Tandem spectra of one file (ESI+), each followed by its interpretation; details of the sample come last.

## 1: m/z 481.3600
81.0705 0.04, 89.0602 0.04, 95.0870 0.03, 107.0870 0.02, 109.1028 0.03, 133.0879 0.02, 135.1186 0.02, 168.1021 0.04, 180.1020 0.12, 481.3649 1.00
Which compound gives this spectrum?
Low-mass fragments fit 89.0602 C4H9O2+, 81.0705 C6H9+. Commonly read as 89.0602 (polyethylene glycol unit), though other structures fit. RT = 5.9 min

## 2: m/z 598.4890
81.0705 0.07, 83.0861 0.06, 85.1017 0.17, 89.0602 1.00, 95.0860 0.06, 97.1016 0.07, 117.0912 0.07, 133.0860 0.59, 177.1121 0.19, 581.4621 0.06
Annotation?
[M+NH4]+ of C31H64O9; a weak lead is CCCCCCCCCCCCCCCOCCOCCOCCOCCOCCOCCOCCOCCO or something close to it. RT = 5.9 min.
Possible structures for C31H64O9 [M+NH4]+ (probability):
0.67 CCCCCCCCCCCCCCCOCCOCCOCCOCCOCCOCCOCCOCCO
0.33 not listed
Assigned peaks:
581.4621: C31H65O9+ (NH3 lost)
117.0912: C6H13O2+
97.1016: C7H13+
95.0860: C7H11+
85.1017: C6H13+
83.0861: C6H11+
81.0705: C6H9+

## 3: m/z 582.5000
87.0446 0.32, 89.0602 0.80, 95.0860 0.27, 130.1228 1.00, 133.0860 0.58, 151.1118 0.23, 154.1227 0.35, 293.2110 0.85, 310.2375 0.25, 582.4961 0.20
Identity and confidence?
Low-mass fragments fit 133.0860 C6H13O3+, 130.1228 C7H16NO+, 95.0860 C7H11+, 89.0602 C4H9O2+, 87.0446 C4H7O2+. Commonly read as 133.0860 (polyethylene glycol unit), 89.0602 (polyethylene glycol unit), though other structures fit. RT = 5.9 min

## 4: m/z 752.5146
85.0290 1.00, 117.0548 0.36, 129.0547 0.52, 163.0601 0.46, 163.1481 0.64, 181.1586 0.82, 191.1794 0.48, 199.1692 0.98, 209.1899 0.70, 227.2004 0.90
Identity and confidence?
Ranked ion formulas (unconfirmed): C38H74NO13+ (97% of fragment height). If C38H74NO13+: peaks explained: 227.2004 C14H27O2+, 209.1899 C14H25O+, 199.1692 C12H23O2+, 191.1794 C14H23+, 181.1586 C12H21O+, 163.1481 C12H19+, 163.0601 C6H11O5+, 129.0547 C6H9O3+, 117.0548 C5H9O3+, 85.0290 C4H5O2+. RT = 5.9 min

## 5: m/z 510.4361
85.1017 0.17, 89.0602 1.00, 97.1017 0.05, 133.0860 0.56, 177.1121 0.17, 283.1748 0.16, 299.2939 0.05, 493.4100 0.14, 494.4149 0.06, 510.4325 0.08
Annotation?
[M+NH4]+ of C27H56O7; a weak lead is CCCCCCCCCCCCCCCOCCOCCOCCOCCOCCOCCO or something close to it. RT = 5.9 min.
Possible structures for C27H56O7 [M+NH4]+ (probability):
0.51 CCCCCCCCCCCCCCCOCCOCCOCCOCCOCCOCCO
0.49 not listed
Assigned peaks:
510.4325: precursor
493.4100: C27H57O7+ (NH3 lost)
283.1748: C12H27O7+
97.1017: C7H13+
85.1017: C6H13+

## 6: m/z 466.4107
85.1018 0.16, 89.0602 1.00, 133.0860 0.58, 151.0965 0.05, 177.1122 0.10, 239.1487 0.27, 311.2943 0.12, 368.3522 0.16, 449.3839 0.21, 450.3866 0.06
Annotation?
[M+NH4]+ of C25H52O6; a weak lead is CCCCCCCCCCCCCCCOCCOCCOCCOCCOCCO or something close to it. RT = 5.9 min.
Possible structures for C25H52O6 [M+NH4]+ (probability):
0.53 CCCCCCCCCCCCCCCOCCOCCOCCOCCOCCO
0.47 not listed
Assigned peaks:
449.3839: C25H53O6+ (NH3 lost)
368.3522: C23H46NO2+ (C2H10O4 lost)
239.1487: C10H23O6+
151.0965: C6H15O4+
85.1018: C6H13+

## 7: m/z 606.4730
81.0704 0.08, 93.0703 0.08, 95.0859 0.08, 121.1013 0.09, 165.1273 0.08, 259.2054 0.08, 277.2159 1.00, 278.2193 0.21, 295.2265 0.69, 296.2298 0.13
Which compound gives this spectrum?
Ion formula probably C36H64NO6+. RT = 5.9 min.
Assigned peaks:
295.2265: C18H31O3+
277.2159: C18H29O2+
259.2054: C18H27O+
165.1273: C11H17O+
121.1013: C9H13+
95.0859: C7H11+
93.0703: C7H9+
81.0704: C6H9+

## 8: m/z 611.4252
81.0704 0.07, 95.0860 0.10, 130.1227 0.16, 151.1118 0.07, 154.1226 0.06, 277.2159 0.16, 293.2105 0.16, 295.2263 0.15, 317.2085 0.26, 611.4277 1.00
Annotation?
Ion formula probably C36H60NaO6+. This ion alone may not settle the call. RT = 5.9 min.
Assigned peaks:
611.4277: precursor
317.2085: C18H30NaO3+
293.2105: C16H30NaO3+
277.2159: C18H29O2+
151.1118: C10H15O+
95.0860: C7H11+
81.0704: C6H9+

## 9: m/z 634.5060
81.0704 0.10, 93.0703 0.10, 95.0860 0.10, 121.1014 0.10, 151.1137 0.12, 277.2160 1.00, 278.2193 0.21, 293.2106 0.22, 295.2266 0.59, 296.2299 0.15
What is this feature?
Low-mass fragments fit 121.1014 C9H13+, 95.0860 C7H11+, 93.0703 C7H9+, 81.0704 C6H9+. RT = 5.9 min

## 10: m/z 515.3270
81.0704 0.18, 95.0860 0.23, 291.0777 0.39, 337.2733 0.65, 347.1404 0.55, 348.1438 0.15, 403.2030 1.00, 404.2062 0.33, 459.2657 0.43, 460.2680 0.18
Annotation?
Ion C31H48O4P+, likely [M+H]+ of C31H47O4P; structure open. RT = 6.0 min.
Possible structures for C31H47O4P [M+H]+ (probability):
0.06 CC(=O)CP(=O)(Oc1ccc(C(C)(C)C)cc1C(C)(C)C)Oc1ccc(C(C)(C)C)cc1C(C)(C)C (in silico)
0.06 CC(C)(C)c1cc2c(c(C(C)(C)C)c1)OP(=O)(O)Oc1c(cc(C(C)(C)C)cc1C(C)(C)C)CCC2
0.88 not listed
Assigned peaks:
459.2657: C27H40O4P+ (C4H8 lost)
403.2030: C23H32O4P+
347.1404: C19H24O4P+
291.0777: C15H16O4P+
95.0860: C7H11+
81.0704: C6H9+

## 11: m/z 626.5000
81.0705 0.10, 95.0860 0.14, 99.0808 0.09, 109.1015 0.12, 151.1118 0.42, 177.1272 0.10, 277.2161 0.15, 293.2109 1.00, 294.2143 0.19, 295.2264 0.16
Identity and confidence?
Ion formula probably C36H68NO7+. This ion alone may not settle the call. RT = 6.0 min.
Assigned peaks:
295.2264: C18H31O3+
293.2109: C18H29O3+
277.2161: C18H29O2+
177.1272: C12H17O+
151.1118: C10H15O+
109.1015: C8H13+
99.0808: C6H11O+
95.0860: C7H11+
81.0705: C6H9+

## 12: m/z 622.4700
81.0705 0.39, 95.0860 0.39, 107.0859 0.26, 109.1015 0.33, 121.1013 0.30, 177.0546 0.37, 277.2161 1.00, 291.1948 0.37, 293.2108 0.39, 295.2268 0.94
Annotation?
Ion C36H64NO7+, likely [M+NH4]+ of C36H60O7; structure open. RT = 6.0 min.
Assigned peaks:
295.2268: C18H31O3+
293.2108: C18H29O3+
277.2161: C18H29O2+
177.0546: C10H9O3+
121.1013: C9H13+
109.1015: C8H13+
107.0859: C8H11+
95.0860: C7H11+
81.0705: C6H9+

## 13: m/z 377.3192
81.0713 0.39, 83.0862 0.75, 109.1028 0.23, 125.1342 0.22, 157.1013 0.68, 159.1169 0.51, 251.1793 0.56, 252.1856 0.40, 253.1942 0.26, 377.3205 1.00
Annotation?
Ion formula C28H41+; adduct and structure open. RT = 6.0 min

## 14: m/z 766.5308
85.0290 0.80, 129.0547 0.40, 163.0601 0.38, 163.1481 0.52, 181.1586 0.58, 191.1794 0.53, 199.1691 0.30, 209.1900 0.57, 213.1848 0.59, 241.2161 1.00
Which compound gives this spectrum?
Low-mass fragments fit 163.1481 C12H19+, 129.0547 C6H9O3+, 85.0290 C4H5O2+. RT = 6.0 min

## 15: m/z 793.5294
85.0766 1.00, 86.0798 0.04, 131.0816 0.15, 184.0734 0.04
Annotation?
Low-mass fragments fit 131.0816 C5H11N2O2+, 85.0766 C4H9N2+. RT = 6.0 min

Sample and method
Species: Zea mays
Instrument: Q-Exactive
Study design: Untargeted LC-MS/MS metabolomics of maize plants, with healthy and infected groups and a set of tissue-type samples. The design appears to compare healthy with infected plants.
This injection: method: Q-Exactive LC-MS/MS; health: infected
Data set: 3D-Maize I
Tags: Maize, Metabolomics, LC-MS/MS
Repository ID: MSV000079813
